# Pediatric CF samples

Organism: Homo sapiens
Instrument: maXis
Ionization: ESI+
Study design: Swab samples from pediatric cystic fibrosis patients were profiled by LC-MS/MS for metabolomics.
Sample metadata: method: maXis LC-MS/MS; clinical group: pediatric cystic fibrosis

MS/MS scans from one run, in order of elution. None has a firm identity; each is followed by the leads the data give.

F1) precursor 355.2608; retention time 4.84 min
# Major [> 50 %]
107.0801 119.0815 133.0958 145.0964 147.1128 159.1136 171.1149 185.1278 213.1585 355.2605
Best ion formula, uncertain: C24H35O2+. Some main peaks are unassigned, so the spectrum may be mixed.

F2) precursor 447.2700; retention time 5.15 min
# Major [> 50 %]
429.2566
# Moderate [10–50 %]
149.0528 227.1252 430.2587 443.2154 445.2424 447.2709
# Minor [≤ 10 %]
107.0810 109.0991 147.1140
Best ion formula, uncertain: C24H40NaO6+.

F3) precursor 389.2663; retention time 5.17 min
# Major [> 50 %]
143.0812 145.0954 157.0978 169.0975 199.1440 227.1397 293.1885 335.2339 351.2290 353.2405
The ion is C24H37O4+. Some main peaks are unassigned, so the spectrum may be mixed.

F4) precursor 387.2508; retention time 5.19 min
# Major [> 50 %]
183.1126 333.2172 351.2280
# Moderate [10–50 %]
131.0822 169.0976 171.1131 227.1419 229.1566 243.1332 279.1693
Best ion formula, uncertain: C24H35O4+. Some main peaks are unassigned, so the spectrum may be mixed.

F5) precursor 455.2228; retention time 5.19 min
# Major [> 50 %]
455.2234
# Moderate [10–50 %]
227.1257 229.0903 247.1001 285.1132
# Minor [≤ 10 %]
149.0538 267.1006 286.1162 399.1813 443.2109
Best ion formula, uncertain: C21H36NaO9+. This ion alone may not settle the call.

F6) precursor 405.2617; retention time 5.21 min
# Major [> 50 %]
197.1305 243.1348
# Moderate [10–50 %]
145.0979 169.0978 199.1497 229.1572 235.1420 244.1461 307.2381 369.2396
The ion is C24H37O5+. Some main peaks are unassigned, so the spectrum may be mixed.

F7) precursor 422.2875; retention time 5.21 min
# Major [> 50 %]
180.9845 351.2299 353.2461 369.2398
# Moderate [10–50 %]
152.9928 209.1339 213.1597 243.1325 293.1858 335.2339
Best ion formula, uncertain: C24H40NO5+. Some main peaks are unassigned, so the spectrum may be mixed.

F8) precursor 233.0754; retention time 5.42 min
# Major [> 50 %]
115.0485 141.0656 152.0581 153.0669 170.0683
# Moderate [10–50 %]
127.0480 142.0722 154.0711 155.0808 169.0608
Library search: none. No formula scored well. Precursor loses CH2O2 + H2O to 169.0608. Low-mass fragments fit 141.0656 C6H9N2O2+.

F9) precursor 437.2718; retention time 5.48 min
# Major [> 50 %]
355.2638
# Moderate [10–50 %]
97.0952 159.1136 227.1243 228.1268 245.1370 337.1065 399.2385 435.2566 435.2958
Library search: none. No formula scored well.

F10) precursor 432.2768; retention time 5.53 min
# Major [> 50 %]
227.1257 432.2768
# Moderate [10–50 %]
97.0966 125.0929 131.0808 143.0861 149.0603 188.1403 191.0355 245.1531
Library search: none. No formula scored well. Low-mass fragments fit 131.0808 C5H11N2O2+.

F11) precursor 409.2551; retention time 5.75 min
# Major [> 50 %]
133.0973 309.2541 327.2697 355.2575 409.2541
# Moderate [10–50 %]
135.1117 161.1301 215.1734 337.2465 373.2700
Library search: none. No formula scored well. Low-mass fragments fit 135.1117 C5H15N2O2+.

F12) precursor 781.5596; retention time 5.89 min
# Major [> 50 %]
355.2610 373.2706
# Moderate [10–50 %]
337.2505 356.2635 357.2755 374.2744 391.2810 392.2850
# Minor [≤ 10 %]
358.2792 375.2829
Best ion formula, uncertain: C48H77O8+. This ion alone may not settle the call.

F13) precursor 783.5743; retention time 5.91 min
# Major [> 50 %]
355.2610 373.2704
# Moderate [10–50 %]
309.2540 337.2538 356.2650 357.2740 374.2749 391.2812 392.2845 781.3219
Best ion formula, uncertain: C48H79O8+. This ion alone may not settle the call.

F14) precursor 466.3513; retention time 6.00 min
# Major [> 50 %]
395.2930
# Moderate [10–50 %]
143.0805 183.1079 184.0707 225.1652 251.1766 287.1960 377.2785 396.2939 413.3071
Best ion formula, uncertain: C27H48NO5+. Some main peaks are unassigned, so the spectrum may be mixed.

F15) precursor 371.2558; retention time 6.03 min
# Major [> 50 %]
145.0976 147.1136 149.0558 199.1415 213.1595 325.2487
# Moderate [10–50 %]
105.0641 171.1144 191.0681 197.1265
The ion is C24H35O3+. Some main peaks are unassigned, so the spectrum may be mixed.
